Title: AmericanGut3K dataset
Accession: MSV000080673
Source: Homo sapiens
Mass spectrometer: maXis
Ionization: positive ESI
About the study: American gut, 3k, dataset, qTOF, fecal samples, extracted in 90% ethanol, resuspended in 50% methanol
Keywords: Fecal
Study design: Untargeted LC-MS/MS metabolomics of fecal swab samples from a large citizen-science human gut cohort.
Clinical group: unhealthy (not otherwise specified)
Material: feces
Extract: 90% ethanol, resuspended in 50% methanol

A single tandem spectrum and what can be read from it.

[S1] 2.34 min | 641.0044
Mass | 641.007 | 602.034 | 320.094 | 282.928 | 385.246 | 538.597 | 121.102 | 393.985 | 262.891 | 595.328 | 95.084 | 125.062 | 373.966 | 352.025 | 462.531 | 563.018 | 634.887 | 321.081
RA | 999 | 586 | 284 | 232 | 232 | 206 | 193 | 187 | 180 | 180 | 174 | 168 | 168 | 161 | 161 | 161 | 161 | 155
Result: By mass alone: 121.102 C9H13+.
